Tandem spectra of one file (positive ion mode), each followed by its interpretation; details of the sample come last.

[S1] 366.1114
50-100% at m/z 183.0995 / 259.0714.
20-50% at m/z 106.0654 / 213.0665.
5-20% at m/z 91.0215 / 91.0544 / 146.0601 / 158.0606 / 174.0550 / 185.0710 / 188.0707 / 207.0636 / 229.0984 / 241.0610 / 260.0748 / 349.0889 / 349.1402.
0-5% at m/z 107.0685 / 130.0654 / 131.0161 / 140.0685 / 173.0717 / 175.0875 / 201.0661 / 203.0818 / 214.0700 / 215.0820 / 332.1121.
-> Ion formula probably C16H20N3O5S+. (p = 0.81). Retention time: 1.0 min.
Peaks:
- 91.0215 C3H7OS+
- 91.0544 C7H7+
- 106.0654 C7H8N+
- 130.0654 C9H8N+
- 146.0601 C9H8NO+
- 158.0606 C10H8NO+
- 173.0717 C10H9N2O+
- 174.0550 C10H8NO2+
- 183.0995 C8H13N3O2+•
- 185.0710 C11H9N2O+
- 188.0707 C11H10NO2+
- 207.0636 C9H9N3O3+•
- 213.0665 C12H9N2O2+
- 229.0984 C13H13N2O2+
- 241.0610 C13H9N2O3+
- 259.0714 C13H11N2O4+

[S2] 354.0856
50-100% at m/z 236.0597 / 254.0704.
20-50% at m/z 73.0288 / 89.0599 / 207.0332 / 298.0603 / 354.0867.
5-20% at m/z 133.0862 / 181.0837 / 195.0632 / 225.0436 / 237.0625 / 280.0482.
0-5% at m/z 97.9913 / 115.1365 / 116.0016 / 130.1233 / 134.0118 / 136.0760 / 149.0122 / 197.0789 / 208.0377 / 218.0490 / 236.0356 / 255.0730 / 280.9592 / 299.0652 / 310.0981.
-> Losses from the precursor: C5H7NO3 to 225.0436. Low-mass fragments fit 89.0599 C4H9O2+, 73.0288 C3H5O2+. Often a marker: 89.0599 (polyethylene glycol unit); isomers are possible. Retention time: 1.3 min.

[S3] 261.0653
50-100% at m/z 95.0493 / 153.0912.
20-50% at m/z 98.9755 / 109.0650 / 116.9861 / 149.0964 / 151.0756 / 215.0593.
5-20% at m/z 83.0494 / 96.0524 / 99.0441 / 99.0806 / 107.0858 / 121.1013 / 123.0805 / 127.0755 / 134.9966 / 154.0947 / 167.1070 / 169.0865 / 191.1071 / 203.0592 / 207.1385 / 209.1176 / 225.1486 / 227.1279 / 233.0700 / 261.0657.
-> Reads as calcium adduct ion (CaC9H17O6+). (p = 0.55). Retention time: 1.5 min.

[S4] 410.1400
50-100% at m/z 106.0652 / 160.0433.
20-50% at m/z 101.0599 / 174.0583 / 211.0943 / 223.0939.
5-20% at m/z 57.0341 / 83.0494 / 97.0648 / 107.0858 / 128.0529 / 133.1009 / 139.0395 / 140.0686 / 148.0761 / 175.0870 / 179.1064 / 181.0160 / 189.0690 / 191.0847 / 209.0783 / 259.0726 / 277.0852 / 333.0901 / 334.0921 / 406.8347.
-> Ion formula probably C18H24N3O6S+. A better scan would help confirm this. (p = 0.57). Retention time: 1.5 min.
Peaks:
- 57.0341 C3H5O+
- 83.0494 C5H7O+
- 97.0648 C6H9O+
- 101.0599 C5H9O2+
- 106.0652 C7H8N+
- 107.0858 C8H11+
- 128.0529 C6H10NS+
- 133.1009 C10H13+
- 139.0395 C7H7O3+
- 148.0761 C9H10NO+
- 160.0433 C6H10NO2S+
- 174.0583 C7H12NO2S+
- 175.0870 C10H11N2O+
- 179.1064 C11H15O2+
- 209.0783 C6H13N2O6+
- 211.0943 C9H13N3O3+•
- 223.0939 C7H15N2O6+
- 259.0726 C13H11N2O4+
- 277.0852 C10H17N2O5S+
- 333.0901 C16H17N2O4S+

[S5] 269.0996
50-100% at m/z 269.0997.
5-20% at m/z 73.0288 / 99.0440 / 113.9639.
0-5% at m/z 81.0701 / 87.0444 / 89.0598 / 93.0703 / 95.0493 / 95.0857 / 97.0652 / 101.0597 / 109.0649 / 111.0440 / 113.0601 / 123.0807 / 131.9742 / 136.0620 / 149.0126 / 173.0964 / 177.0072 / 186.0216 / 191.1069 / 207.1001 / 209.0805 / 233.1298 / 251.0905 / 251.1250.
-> Ion formula C11H18NaO6+; adduct and structure open. Another ion of the same compound would help confirm this. (p = 0.98). Retention time: 1.6 min.
Peaks:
- 73.0288 C3H5O2+
- 81.0701 C6H9+
- 87.0444 C4H7O2+
- 89.0598 C4H9O2+
- 93.0703 C7H9+
- 95.0493 C6H7O+
- 95.0857 C7H11+
- 97.0652 C6H9O+
- 99.0440 C5H7O2+
- 101.0597 C5H9O2+
- 109.0649 C7H9O+
- 111.0440 C6H7O2+
- 113.0601 C6H9O2+
- 123.0807 C8H11O+
- 207.1001 C10H16NaO3+
- 209.0805 C11H13O4+
- 251.0905 C11H16NaO5+
- 269.0997 C11H18NaO6+ precursor

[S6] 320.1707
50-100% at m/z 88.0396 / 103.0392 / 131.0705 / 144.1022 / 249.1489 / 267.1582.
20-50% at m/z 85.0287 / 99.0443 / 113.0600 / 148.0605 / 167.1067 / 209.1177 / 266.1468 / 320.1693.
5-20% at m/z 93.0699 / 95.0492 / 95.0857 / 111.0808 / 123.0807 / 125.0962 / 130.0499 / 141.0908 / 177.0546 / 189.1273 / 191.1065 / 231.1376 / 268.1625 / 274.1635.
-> Ion formula probably C14H26NO7+. Another ion of the same compound would help confirm this. (p = 0.80). Retention time: 1.8 min.
Peaks:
- 85.0287 C4H5O2+
- 88.0396 C3H6NO2+
- 93.0699 C7H9+
- 95.0492 C6H7O+
- 95.0857 C7H11+
- 99.0443 C5H7O2+
- 103.0392 C4H7O3+
- 111.0808 C7H11O+
- 113.0600 C6H9O2+
- 123.0807 C8H11O+
- 125.0962 C8H13O+
- 130.0499 C5H8NO3+
- 131.0705 C6H11O3+
- 141.0908 C8H13O2+
- 144.1022 C7H14NO2+
- 148.0605 C5H10NO4+
- 167.1067 C10H15O2+
- 189.1273 C13H17O+
- 191.1065 C12H15O2+
- 209.1177 C12H17O3+
- 274.1635 C13H24NO5+
- 320.1693 C14H26NO7+ precursor

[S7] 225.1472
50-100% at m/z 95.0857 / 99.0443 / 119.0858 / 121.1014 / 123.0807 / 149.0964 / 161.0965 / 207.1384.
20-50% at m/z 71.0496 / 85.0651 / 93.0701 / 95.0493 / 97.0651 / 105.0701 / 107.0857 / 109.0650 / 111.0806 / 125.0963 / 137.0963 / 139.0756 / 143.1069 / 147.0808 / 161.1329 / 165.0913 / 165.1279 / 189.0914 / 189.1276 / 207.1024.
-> Likely formula C13H20O3 ([M+H]+, ion C13H21O3+). (p = 0.90). Retention time: 1.8 min.
Peaks:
- 71.0496 C4H7O+
- 85.0651 C5H9O+
- 93.0701 C7H9+
- 95.0493 C6H7O+
- 95.0857 C7H11+
- 97.0651 C6H9O+
- 99.0443 C5H7O2+
- 105.0701 C8H9+
- 107.0857 C8H11+
- 109.0650 C7H9O+
- 111.0806 C7H11O+
- 119.0858 C9H11+
- 121.1014 C9H13+
- 123.0807 C8H11O+
- 125.0963 C8H13O+
- 137.0963 C9H13O+
- 139.0756 C8H11O2+
- 143.1069 C8H15O2+
- 147.0808 C10H11O+
- 149.0964 C10H13O+
- 161.0965 C11H13O+
- 161.1329 C12H17+
- 165.0913 C10H13O2+
- 165.1279 C11H17O+
- 189.1276 C13H17O+
- 207.1384 C13H19O2+

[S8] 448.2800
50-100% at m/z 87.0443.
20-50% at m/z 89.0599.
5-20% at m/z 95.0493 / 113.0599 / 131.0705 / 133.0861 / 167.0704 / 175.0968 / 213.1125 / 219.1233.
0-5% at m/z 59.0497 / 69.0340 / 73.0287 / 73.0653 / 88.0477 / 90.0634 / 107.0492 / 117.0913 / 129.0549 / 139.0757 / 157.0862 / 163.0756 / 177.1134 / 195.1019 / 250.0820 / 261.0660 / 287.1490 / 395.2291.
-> Low-mass fragments fit 89.0599 C4H9O2+, 87.0443 C4H7O2+. Often a marker: 89.0599 (polyethylene glycol unit); isomers are possible. Candidate ion formulas, none certain: C24H38N3O5+ (93% of fragment height); C22H43NO6P+ (93% of fragment height). Retention time: 1.9 min.

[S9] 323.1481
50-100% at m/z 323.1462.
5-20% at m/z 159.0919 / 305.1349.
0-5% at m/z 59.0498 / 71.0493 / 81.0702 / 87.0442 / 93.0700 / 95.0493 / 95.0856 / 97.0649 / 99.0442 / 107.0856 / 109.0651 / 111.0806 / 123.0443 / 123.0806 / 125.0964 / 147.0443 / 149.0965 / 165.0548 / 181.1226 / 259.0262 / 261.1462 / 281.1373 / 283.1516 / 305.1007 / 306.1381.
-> Ion formula probably C15H24NaO6+. A better scan would help confirm this. (p = 0.75). Retention time: 1.9 min.
Peaks:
- 59.0498 C3H7O+
- 71.0493 C4H7O+
- 81.0702 C6H9+
- 87.0442 C4H7O2+
- 93.0700 C7H9+
- 95.0493 C6H7O+
- 95.0856 C7H11+
- 97.0649 C6H9O+
- 99.0442 C5H7O2+
- 107.0856 C8H11+
- 109.0651 C7H9O+
- 111.0806 C7H11O+
- 123.0443 C7H7O2+
- 123.0806 C8H11O+
- 125.0964 C8H13O+
- 147.0443 C9H7O2+
- 149.0965 C10H13O+
- 165.0548 C9H9O3+
- 181.1226 C11H17O2+
- 261.1462 C14H22NaO3+
- 281.1373 C13H22NaO5+
- 305.1349 C15H22NaO5+
- 323.1462 C15H24NaO6+ precursor

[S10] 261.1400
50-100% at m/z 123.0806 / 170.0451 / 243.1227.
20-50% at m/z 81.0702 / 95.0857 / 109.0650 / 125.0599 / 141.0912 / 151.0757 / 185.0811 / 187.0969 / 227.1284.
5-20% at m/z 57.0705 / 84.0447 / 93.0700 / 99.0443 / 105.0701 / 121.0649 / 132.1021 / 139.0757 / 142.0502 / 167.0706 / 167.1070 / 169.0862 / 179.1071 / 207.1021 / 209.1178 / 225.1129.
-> Low-mass fragments fit 105.0701 C8H9+, 95.0857 C7H11+, 93.0700 C7H9+, 84.0447 C4H6NO+, 81.0702 C6H9+, 57.0705 C4H9+. Often a marker: 84.0447 (glutamate or glutamine fragment); isomers are possible. Retention time: 1.9 min.

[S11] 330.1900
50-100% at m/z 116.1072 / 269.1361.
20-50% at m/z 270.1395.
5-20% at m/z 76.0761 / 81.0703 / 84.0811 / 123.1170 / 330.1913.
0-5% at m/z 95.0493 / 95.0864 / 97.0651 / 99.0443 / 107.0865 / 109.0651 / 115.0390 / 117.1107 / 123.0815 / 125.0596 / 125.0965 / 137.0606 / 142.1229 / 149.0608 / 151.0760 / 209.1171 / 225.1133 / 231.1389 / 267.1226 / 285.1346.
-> Ion formula probably C16H28NO6+. Retention time: 1.9 min.

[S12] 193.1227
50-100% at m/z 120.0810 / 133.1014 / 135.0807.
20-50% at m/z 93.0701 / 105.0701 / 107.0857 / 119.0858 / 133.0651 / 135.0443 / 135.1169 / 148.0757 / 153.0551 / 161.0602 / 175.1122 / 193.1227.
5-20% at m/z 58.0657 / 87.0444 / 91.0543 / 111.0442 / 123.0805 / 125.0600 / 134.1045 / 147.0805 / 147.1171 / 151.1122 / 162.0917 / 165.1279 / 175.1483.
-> Losses from the precursor: H2O to 175.1122, C2H6O to 147.0805, C2H4O2 to 133.1014, C5H8 to 125.0600. Low-mass fragments fit 147.1171 C11H15+, 135.1169 C10H15+, 133.1014 C10H13+, 120.0810 C8H10N+, 119.0858 C9H11+, 107.0857 C8H11+, 105.0701 C8H9+, 93.0701 C7H9+, 91.0543 C7H7+, 87.0444 C4H7O2+, 58.0657 C3H8N+. Often a marker: 120.0810 (phenylalanine immonium); isomers are possible. Retention time: 2.0 min.

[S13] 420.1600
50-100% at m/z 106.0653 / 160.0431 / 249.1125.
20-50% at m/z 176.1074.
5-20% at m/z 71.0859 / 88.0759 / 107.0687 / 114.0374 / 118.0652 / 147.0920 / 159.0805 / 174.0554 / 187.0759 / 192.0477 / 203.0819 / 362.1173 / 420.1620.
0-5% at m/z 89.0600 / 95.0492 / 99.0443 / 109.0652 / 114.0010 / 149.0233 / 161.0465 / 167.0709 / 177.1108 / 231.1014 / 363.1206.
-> Low-mass fragments fit 147.0920 C9H11N2+, 118.0652 C8H8N+, 106.0653 C7H8N+, 88.0759 C4H10NO+, 71.0859 C5H11+. Candidate ion formulas, none certain: C20H26N3O5S+ (97% of fragment height). Retention time: 2.0 min.

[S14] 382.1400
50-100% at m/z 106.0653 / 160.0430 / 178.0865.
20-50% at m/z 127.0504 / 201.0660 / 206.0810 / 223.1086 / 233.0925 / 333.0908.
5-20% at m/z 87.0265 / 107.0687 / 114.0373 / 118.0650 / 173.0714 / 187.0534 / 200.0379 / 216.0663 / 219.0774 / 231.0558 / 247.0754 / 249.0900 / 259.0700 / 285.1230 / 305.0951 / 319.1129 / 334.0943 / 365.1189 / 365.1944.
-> Likely formula C17H23N3O5S ([M+H]+, ion C17H24N3O5S+). Likely class: Carboxylic acids and derivatives. (p = 0.79). Retention time: 2.0 min.
Peaks:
- 87.0265 C4H7S+
- 106.0653 C7H8N+
- 114.0373 C5H8NS+
- 118.0650 C8H8N+
- 127.0504 C5H7N2O2+
- 160.0430 C6H10NO2S+
- 173.0714 C10H9N2O+
- 178.0865 C10H12NO2+
- 200.0379 C8H10NO3S+
- 201.0660 C11H9N2O2+
- 206.0810 C11H12NO3+
- 219.0774 C11H11N2O3+
- 223.1086 C11H15N2O3+
- 233.0925 C12H13N2O3+
- 247.0754 C9H15N2O4S+
- 249.0900 C9H17N2O4S+
- 259.0700 C13H11N2O4+
- 285.1230 C16H17N2O3+
- 305.0951 C15H17N2O3S+
- 319.1129 C16H19N2O3S+
- 333.0908 C16H17N2O4S+
- 365.1189 C17H21N2O5S+
Chance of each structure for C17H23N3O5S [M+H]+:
- COC(=O)C(NC(=O)C(N)c1ccccc1)C1NC(C(=O)O)C(C)(C)S1 (in silico) (0.14)
- other (0.86)

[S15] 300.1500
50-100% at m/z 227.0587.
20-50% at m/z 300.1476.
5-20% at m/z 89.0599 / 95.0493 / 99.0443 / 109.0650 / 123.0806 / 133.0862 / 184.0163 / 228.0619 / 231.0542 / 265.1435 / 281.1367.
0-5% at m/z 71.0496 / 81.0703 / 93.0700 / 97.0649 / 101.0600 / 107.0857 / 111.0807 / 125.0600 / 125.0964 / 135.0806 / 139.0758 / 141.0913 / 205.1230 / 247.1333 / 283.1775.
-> [M+H]+ of C14H22ClN3O2, probably Metoclopramide, CCN(CC)CCNC(=O)c1cc(Cl)c(N)cc1OC. (p = 0.79). Retention time: 2.0 min.
Peaks:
- 71.0496 C4H7O+
- 95.0493 C6H7O+
- 97.0649 C6H9O+
- 99.0443 C5H7O2+
- 109.0650 C7H9O+
- 111.0807 C7H11O+
- 123.0806 C8H11O+
- 125.0600 C7H9O2+
- 125.0964 C8H13O+
- 135.0806 C9H11O+
- 184.0163 C8H7ClNO2+ (*C(=O)c1cc(Cl)c(N)cc1OC)
- 227.0587 C10H12ClN2O2+ (*CCNC(=O)c1cc(Cl)c(N)cc1OC)
- 300.1476 C14H23ClN3O2+ precursor
Chance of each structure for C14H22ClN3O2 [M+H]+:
- Metoclopramide, CCN(CC)CCNC(=O)c1cc(Cl)c(N)cc1OC (0.79)
- other (0.21)

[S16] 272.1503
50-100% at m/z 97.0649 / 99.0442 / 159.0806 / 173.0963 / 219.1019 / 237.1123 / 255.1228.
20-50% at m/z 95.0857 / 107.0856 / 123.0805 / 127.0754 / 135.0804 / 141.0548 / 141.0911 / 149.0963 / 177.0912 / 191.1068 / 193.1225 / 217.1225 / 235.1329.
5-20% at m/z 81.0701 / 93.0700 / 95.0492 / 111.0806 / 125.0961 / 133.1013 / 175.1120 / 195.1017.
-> Likely formula C13H18O5 ([M+NH4]+, ion C13H22NO5+). (p = 0.78). Retention time: 2.1 min.
Peaks:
- 81.0701 C6H9+
- 93.0700 C7H9+
- 95.0492 C6H7O+
- 95.0857 C7H11+
- 97.0649 C6H9O+
- 99.0442 C5H7O2+
- 107.0856 C8H11+
- 111.0806 C7H11O+
- 123.0805 C8H11O+
- 125.0961 C8H13O+
- 127.0754 C7H11O2+
- 133.1013 C10H13+
- 135.0804 C9H11O+
- 141.0548 C7H9O3+
- 141.0911 C8H13O2+
- 149.0963 C10H13O+
- 159.0806 C11H11O+
- 173.0963 C12H13O+
- 175.1120 C12H15O+
- 177.0912 C11H13O2+
- 191.1068 C12H15O2+
- 193.1225 C12H17O2+
- 195.1017 C11H15O3+
- 219.1019 C13H15O3+
- 237.1123 C13H17O4+
- 255.1228 C13H19O5+

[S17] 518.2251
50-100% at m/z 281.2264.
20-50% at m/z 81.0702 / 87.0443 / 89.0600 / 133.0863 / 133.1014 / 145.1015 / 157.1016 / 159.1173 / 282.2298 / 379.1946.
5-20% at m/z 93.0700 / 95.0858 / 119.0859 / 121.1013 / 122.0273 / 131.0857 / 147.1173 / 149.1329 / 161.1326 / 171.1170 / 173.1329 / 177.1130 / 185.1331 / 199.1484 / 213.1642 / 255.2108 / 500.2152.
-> Ion formula probably C24H40NO7S2+. (p = 0.50). Retention time: 2.4 min.
Peaks:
- 81.0702 C6H9+
- 87.0443 C4H7O2+
- 93.0700 C7H9+
- 95.0858 C7H11+
- 119.0859 C9H11+
- 121.1013 C9H13+
- 122.0273 C3H8NO2S+
- 131.0857 C10H11+
- 133.1014 C10H13+
- 145.1015 C11H13+
- 147.1173 C11H15+
- 149.1329 C11H17+
- 157.1016 C12H13+
- 159.1173 C12H15+
- 161.1326 C12H17+
- 171.1170 C13H15+
- 173.1329 C13H17+
- 185.1331 C14H17+
- 199.1484 C15H19+
- 213.1642 C16H21+
- 255.2108 C19H27+
- 281.2264 C21H29+
- 379.1946 C21H31O4S+
- 500.2152 C24H38NO6S2+

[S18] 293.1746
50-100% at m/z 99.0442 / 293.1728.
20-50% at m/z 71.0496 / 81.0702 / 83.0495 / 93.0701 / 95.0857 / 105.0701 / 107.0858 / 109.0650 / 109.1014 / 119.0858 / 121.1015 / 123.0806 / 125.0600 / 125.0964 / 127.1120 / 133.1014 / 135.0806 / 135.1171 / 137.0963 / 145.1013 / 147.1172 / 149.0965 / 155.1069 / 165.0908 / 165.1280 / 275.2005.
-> Losses from the precursor: C6H10O4 to 147.1172. Candidate ion formulas, none certain: C17H25O4+ (100% of fragment height). Top candidate: [M+H]+ of C17H24O4. Assuming C17H25O4+: main product ions: 165.1280 C11H17O+, 165.0908 C10H13O2+, 155.1069 C9H15O2+, 149.0965 C10H13O+, 147.1172 C11H15+, 145.1013 C11H13+, 137.0963 C9H13O+, 135.1171 C10H15+, 135.0806 C9H11O+, 133.1014 C10H13+, 127.1120 C8H15O+, 125.0964 C8H13O+, 125.0600 C7H9O2+, 123.0806 C8H11O+, 121.1015 C9H13+, 119.0858 C9H11+, 109.1014 C8H13+, 109.0650 C7H9O+, 107.0858 C8H11+, 105.0701 C8H9+, 99.0442 C5H7O2+, 95.0857 C7H11+, 93.0701 C7H9+, 83.0495 C5H7O+, 81.0702 C6H9+, 71.0496 C4H7O+. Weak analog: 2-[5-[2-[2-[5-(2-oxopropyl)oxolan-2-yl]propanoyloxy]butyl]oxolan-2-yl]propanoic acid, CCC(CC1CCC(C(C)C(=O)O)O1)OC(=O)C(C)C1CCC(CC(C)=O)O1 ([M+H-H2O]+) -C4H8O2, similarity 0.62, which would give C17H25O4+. Retention time: 2.4 min.

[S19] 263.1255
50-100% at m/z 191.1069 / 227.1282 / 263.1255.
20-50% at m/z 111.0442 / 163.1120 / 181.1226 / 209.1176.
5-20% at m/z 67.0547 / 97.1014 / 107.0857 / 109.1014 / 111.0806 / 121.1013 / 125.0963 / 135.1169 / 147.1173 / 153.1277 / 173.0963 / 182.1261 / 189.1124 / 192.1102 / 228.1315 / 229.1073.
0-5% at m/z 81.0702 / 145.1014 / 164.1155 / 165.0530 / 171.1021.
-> Likely formula C13H20O4 ([M+Na]+, ion C13H20NaO4+). A better scan would help confirm this. (p = 0.73). Retention time: 2.5 min.
Peaks:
- 67.0547 C5H7+
- 81.0702 C6H9+
- 97.1014 C7H13+
- 107.0857 C8H11+
- 109.1014 C8H13+
- 111.0442 C6H7O2+
- 111.0806 C7H11O+
- 121.1013 C9H13+
- 125.0963 C8H13O+
- 135.1169 C10H15+
- 145.1014 C11H13+
- 147.1173 C11H15+
- 153.1277 C10H17O+
- 163.1120 C11H15O+
- 165.0530 C7H10NaO3+
- 171.1021 C9H15O3+
- 173.0963 C12H13O+
- 181.1226 C11H17O2+
- 189.1124 C9H17O4+
- 191.1069 C12H15O2+
- 209.1176 C12H17O3+
- 227.1282 C12H19O4+
- 263.1255 C13H20NaO4+ precursor

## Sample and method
Species: Homo sapiens
Instrument: Q Exactive
Sample: material: feces; time: day 2; method: C18 reverse phase, positive ESI, Q Exactive; extract: ethanol-water (9:1)
